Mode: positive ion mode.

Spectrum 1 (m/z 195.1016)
Strong, 20-100%: 135.081 [C9H11O+ (loss of C2H4O2)] 136.048 149.096 [C10H13O+ (loss of CH2O2)] 153.102 167.070 [C9H11O3+ (loss of C2H4)] 167.107 [C10H15O2+ (loss of CO)] 195.102 [C11H15O3+ (precursor)]
Medium, 5-20%: 80.050 139.075 [C8H11O2+ (loss of C3H4O)] 141.102
What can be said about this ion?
Ion C11H15O3+, likely [M+H]+ of C11H14O3; structure open. It comes off at 3.5 min.

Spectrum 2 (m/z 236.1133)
Strong, 20-100%: 159.066 [C7H11O4+ (loss of C2H7NO2)]
Medium, 5-20%: 113.060 [C6H9O2+ (loss of C3H9NO4)] 190.123 218.118 218.154
Weak, 0-5%: 105.070 117.055 120.081 163.038 177.091
Identity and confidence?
Likely triacetin, CC(=O)OCC(COC(C)=O)OC(C)=O (C9H14O6, [M+NH4]+). It comes off at 3.0 min.
Ranked candidates for C9H14O6 [M+NH4]+: triacetin, CC(=O)OCC(COC(C)=O)OC(C)=O: 0.88; other: 0.12

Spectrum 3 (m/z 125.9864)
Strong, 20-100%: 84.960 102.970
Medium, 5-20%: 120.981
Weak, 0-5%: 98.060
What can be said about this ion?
Probably not a sample metabolite as such: calcium adduct ion, CaC3H4NO2+. It comes off at 3.0 min.

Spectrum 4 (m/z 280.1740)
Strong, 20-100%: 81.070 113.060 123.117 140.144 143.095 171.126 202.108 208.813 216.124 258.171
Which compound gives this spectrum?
Low-mass fragments fit 140.144 C9H18N+, 123.117 C9H15+, 81.070 C6H9+. No confident formula. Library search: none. It comes off at 2.5 min.

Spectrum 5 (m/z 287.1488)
Strong, 20-100%: 113.060 [C6H9O2+ (loss of C8H14O4)] 153.091 [C9H13O2+ (loss of C5H10O4)] 181.086 [C10H13O3+ (loss of C4H10O3)] 199.097 [C10H15O4+ (loss of C4H8O2)] 287.150 [C14H23O6+ (precursor)]
Medium, 5-20%: 81.070 [C6H9+] 89.060 [C4H9O2+ (loss of C10H14O4)] 109.065 [C7H9O+ (loss of C7H14O5)] 163.112 [C11H15O+ (loss of C3H8O5)] 187.087
Annotation?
Tentative composition C14H23O6+. This spectrum alone may not be enough to confirm it. It comes off at 3.3 min.
Ranked candidates for C14H22O6 [M+H]+: C=C(C)C(=O)OCCOCCOCCOC(=O)C(=C)C: 0.31; other: 0.69

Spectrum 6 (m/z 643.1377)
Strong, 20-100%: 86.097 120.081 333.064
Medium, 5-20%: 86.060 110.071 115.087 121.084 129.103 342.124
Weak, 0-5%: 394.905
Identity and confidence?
Low-mass fragments fit 129.103 C6H13N2O+, 120.081 C8H10N+, 115.087 C5H11N2O+, 110.071 C5H8N3+, 86.097 C5H12N+, 86.060 C4H8NO+. Often a marker: 120.081 (phenylalanine immonium), 86.097 (leucine or isoleucine immonium); isomers are possible. No confident formula. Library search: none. It comes off at 2.9 min.

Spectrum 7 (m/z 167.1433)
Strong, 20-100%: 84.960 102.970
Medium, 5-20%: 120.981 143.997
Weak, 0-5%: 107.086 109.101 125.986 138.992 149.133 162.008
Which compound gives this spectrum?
Ion formula C11H19O+; adduct and structure open. A better scan would help confirm this. Some main peaks are unassigned, so the spectrum may be mixed. It comes off at 3.0 min.

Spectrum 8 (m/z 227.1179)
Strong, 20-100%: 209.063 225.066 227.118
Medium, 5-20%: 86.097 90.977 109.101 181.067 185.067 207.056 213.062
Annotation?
Low-mass fragments fit 109.101 C8H13+, 86.097 C5H12N+. Often a marker: 86.097 (leucine or isoleucine immonium); isomers are possible. No confident formula. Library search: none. It comes off at 3.4 min.

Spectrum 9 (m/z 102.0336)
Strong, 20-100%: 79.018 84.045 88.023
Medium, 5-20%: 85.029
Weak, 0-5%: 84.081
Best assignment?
No confident formula. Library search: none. It comes off at 3.4 min.

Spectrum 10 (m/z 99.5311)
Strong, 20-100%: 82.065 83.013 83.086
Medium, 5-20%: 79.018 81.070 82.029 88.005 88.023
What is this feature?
No confident formula. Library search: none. It comes off at 3.3 min.

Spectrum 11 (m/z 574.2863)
Strong, 20-100%: 99.044 [C5H7O2+] 123.117 [C9H15+] 159.066 [C7H11O4+] 216.124 [C10H18NO4+] 360.166 [C16H26NO8+] 574.286 [C27H44NO12+ (precursor)]
Medium, 5-20%: 81.070 [C6H9+] 84.081 [C5H10N+] 102.092 [C5H12NO+] 115.039 [C5H7O3+]
Annotation?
Tentative composition C27H44NO12+. It comes off at 2.9 min.

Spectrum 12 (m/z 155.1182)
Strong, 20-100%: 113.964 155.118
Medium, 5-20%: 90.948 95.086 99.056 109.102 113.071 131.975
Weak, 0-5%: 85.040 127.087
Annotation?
Tentative composition C8H15N2O+. Another ion of the same compound would help confirm this. It comes off at 2.5 min.

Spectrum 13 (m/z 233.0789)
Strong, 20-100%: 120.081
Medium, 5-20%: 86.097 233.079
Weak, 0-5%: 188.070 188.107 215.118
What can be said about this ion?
Low-mass fragments fit 86.097 C5H12N+. Often a marker: 86.097 (leucine or isoleucine immonium); isomers are possible. No confident formula. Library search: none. It comes off at 2.7 min.

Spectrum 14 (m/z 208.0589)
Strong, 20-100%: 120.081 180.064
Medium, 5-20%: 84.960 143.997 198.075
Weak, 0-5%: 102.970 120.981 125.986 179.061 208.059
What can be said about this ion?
Tentative composition C13H7N2O+. The selected precursor is its M+1 isotope peak. It comes off at 3.4 min.

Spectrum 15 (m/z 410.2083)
Strong, 20-100%: 120.081 [C8H10N+] 217.134 [C13H17N2O+ (loss of C10H11NO3)] 245.129 [C14H17N2O2+ (loss of C9H11NO2)] 313.155 [C18H21N2O3+ (loss of C5H7NO)]
Medium, 5-20%: 86.097 [C5H12N+] 127.087 [C6H11N2O+] 155.082 [C7H11N2O2+] 166.086 [C9H12NO2+] 410.208 [C23H28N3O4+ (precursor)]
Weak, 0-5%: 325.188
Identity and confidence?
[M+H]+ of C23H27N3O4; probably Pro-Phe-Phe, O=C(O)C(Cc1ccccc1)NC(=O)C(Cc1ccccc1)NC(=O)C1CCCN1 or a near isomer. It comes off at 2.5 min.
Ranked candidates for C23H27N3O4 [M+H]+: Pro-Phe-Phe, O=C(O)C(Cc1ccccc1)NC(=O)C(Cc1ccccc1)NC(=O)C1CCCN1: 0.70; other: 0.30

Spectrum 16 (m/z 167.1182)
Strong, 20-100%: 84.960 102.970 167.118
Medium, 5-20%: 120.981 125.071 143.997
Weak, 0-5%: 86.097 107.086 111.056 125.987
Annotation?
Tentative composition C9H15N2O+. A better scan would help confirm this. Some main peaks are unassigned, so the spectrum may be mixed. It comes off at 2.6 min.

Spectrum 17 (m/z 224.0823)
Strong, 20-100%: 179.060 [C12H7N2+ (loss of CH3NO)] 207.056 [C13H7N2O+ (loss of NH3)] 224.082 [C13H10N3O+ (precursor)]
Medium, 5-20%: 197.071 [C12H9N2O+ (loss of HCN)]
Weak, 0-5%: 113.964 141.959 155.975 159.969 177.957 200.973
Best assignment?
Likely phenazine-1-carboxamide, NC(=O)c1cccc2nc3ccccc3nc12 (C13H9N3O, [M+H]+). Likely class: Diazanaphthalenes. It comes off at 3.0 min.
Ranked candidates for C13H9N3O [M+H]+: phenazine-1-carboxamide, NC(=O)c1cccc2nc3ccccc3nc12: 0.86; other: 0.14

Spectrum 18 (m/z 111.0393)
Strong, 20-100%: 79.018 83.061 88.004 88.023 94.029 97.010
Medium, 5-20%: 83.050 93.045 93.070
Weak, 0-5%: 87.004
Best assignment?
No confident formula. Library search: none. It comes off at 2.9 min.

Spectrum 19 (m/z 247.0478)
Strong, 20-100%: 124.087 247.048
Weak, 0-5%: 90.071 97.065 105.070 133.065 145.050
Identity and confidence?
Ion formula C13H8N2NaO2+; adduct and structure open. Another ion of the same compound would help confirm this. It comes off at 3.5 min.

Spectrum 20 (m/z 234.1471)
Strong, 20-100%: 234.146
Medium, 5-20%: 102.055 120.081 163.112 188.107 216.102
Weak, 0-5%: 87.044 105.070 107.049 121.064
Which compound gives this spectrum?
Mass differences fit C2H6O to 188.107. Low-mass fragments fit 120.081 C8H10N+, 105.070 C8H9+, 102.055 C4H8NO2+, 87.044 C4H7O2+. Often a marker: 120.081 (phenylalanine immonium); isomers are possible. No confident formula. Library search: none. It comes off at 3.0 min.

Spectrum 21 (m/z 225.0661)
Strong, 20-100%: 207.056 [C13H7N2O+ (loss of H2O)] 225.066 [C13H9N2O2+ (precursor)]
Medium, 5-20%: 179.061 [C12H7N2+ (loss of CH2O2)]
Weak, 0-5%: 197.071
Best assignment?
Likely phenazine-1-carboxylic acid, O=C(O)c1cccc2nc3ccccc3nc12 (C13H8N2O2, [M+H]+). It comes off at 3.3 min.
Ranked candidates for C13H8N2O2 [M+H]+: phenazine-1-carboxylic acid, O=C(O)c1cccc2nc3ccccc3nc12: 0.90; other: 0.10

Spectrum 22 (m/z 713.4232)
Strong, 20-100%: 84.081 [C5H10N+] 123.117 [C9H15+] 159.066 [C7H11O4+] 216.124 [C10H18NO4+] 298.201 [C16H28NO4+] 713.424 [C36H61N2O12+ (precursor)]
Medium, 5-20%: 81.070 [C6H9+] 115.039 [C5H7O3+] 166.159 [C11H20N+] 499.302 [C25H43N2O8+]
What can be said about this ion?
Tentative composition C36H61N2O12+. It comes off at 2.4 min.

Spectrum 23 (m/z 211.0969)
Strong, 20-100%: 105.034 [C7H5O+ benzoyl] 149.060 [C9H9O2+ (piece *CCOC(=O)c1ccccc1)]
Weak, 0-5%: 83.049 86.097 98.060 107.086 126.055
What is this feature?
Likely 2-(2-Hydroxyethoxy)ethyl benzoate, O=C(OCCOCCO)c1ccccc1 (C11H14O4, [M+H]+). It comes off at 2.7 min.
Ranked candidates for C11H14O4 [M+H]+: 2-(2-Hydroxyethoxy)ethyl benzoate, O=C(OCCOCCO)c1ccccc1: 0.75; other: 0.25

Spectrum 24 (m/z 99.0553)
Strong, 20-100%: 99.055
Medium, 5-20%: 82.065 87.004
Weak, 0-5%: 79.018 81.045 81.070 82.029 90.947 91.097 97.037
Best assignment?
Ion C4H7N2O+, likely [M+H]+ of C4H6N2O; structure open. It comes off at 3.3 min.

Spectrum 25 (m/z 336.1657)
Strong, 20-100%: 81.070 [C6H9+] 84.081 86.097 99.043 100.051 120.081 123.117 [C9H15+] 184.109 248.789 252.135
What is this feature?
Tentative composition C14H26NO8+. A better scan would help confirm this. It comes off at 2.8 min.

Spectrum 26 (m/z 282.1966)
Strong, 20-100%: 123.092 [C7H11N2+ (loss of C11H13N)] 186.128 [C13H16N+ (loss of C5H8N2)] 255.186 [C17H23N2+ (loss of HCN)] 282.196 [C18H24N3+ (precursor)]
Weak, 0-5%: 84.081 109.076 113.060 172.112 [C12H14N+ (loss of C6H10N2)] 183.150 187.136
Which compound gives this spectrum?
Ion formula C18H24N3+; adduct and structure open. A better scan would help confirm this. It comes off at 2.4 min.

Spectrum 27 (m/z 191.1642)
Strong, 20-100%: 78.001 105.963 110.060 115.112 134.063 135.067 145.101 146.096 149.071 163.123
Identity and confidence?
Low-mass fragments fit 115.112 C7H15O+. No confident formula. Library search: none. It comes off at 3.3 min.

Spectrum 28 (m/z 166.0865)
Strong, 20-100%: 138.055 [C7H8NO2+ (loss of C2H4)] 166.087 [C9H12NO2+ (precursor)]
Medium, 5-20%: 94.065 [C6H8N+ (loss of C3H4O2)]
Weak, 0-5%: 96.045 110.060 120.045
What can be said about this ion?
[M+H]+ of C9H11NO2; best candidate, uncertain: benzocaine, CCOC(=O)c1ccc(N)cc1. It comes off at 2.8 min.
Ranked candidates for C9H11NO2 [M+H]+: benzocaine, CCOC(=O)c1ccc(N)cc1: 0.67; Ethyl 3-aminobenzoate, CCOC(=O)c1cccc(N)c1: 0.10; other: 0.23

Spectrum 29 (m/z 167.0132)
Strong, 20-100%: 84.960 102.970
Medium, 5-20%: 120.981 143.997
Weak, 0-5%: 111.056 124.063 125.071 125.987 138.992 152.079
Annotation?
Reads as inorganic or metal-containing ion. It comes off at 2.7 min.

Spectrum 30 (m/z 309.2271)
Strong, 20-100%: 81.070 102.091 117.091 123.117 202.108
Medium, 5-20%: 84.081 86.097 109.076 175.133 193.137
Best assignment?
Low-mass fragments fit 117.091 C6H13O2+, 109.076 C6H9N2+, 102.091 C5H12NO+, 86.097 C5H12N+, 84.081 C5H10N+, 81.070 C6H9+. Often a marker: 86.097 (leucine or isoleucine immonium); isomers are possible. No confident formula. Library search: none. It comes off at 2.7 min.

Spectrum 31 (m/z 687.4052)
Strong, 20-100%: 574.322 [C27H45N5NaO7+ (loss of C6H11NO)] 687.410 [C33H56N6NaO8+ (precursor)]
Medium, 5-20%: 86.097 [C5H12N+] 475.254
Weak, 0-5%: 101.008 120.080 [C8H10N+] 203.899 316.373 378.201 495.249 [C26H36N2NaO6+ (loss of C7H20N4O2)]
Annotation?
Ion C33H56N6NaO8+, likely [M+Na]+ of C33H56N6O8; structure open. A better scan would help confirm this. It comes off at 3.3 min.

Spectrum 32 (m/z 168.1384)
Strong, 20-100%: 84.960 168.139 [C10H18NO+ (precursor)]
Medium, 5-20%: 97.065 [C6H9O+ (loss of C4H9N)] 98.060 [C5H8NO+ (loss of C5H10)] 102.970 112.076 [C6H10NO+ (loss of C4H8)] 126.091 [C7H12NO+ (loss of C3H6)]
Weak, 0-5%: 85.963 109.101 [C8H13+ (loss of C2H5NO)] 120.981
Best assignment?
Ion formula C10H18NO+; adduct and structure open. Another ion of the same compound would help confirm this. It comes off at 3.1 min.

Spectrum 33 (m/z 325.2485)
Strong, 20-100%: 133.102 [C10H13+ (loss of C8H20N2O3)] 147.117 [C11H15+ (loss of C7H18N2O3)] 156.011 170.093 227.180 [C17H23+ (loss of CH10N2O3)] 255.175 272.201 [C18H26NO+ (loss of 2 H2O + NH3)] 273.185 290.211 [C18H28NO2+ (loss of H2O + NH3)] 291.195
Annotation?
Tentative composition C18H33N2O3+. This spectrum alone may not be enough to confirm it. It comes off at 3.3 min.

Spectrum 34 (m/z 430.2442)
Strong, 20-100%: 123.117 [C9H15+] 159.066 [C7H11O4+ (piece *CCOC(=O)CCC(=O)OC)] 216.124 [C10H18NO4+] 430.244 [C21H36NO8+ (precursor)]
Medium, 5-20%: 81.070 [C6H9+] 84.081 [C5H10N+ tetrahydropyridinium (piperidine type)] 99.044 [C5H7O2+] 102.092 [C5H12NO+] 115.039 [C5H7O3+ (piece *C(=O)CCC(=O)OC)]
Weak, 0-5%: 242.139 [C12H20NO4+ (loss of C9H16O4)]
Identity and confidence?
Likely COC(=O)CCC(=O)OCCN1C(C)(C)CC(OC(=O)CCC(=O)OC)CC1(C)C (C21H35NO8, [M+H]+). Likely class: Carboxylic acids and derivatives. It comes off at 2.4 min.
Ranked candidates for C21H35NO8 [M+H]+: COC(=O)CCC(=O)OCCN1C(C)(C)CC(OC(=O)CCC(=O)OC)CC1(C)C: 0.78; other: 0.22

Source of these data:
Sample origin: Homo sapiens
Mass spectrometer: Q Exactive
Run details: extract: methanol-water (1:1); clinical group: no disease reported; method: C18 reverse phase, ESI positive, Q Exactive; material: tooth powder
Study: phase2 1000 teeth
Repository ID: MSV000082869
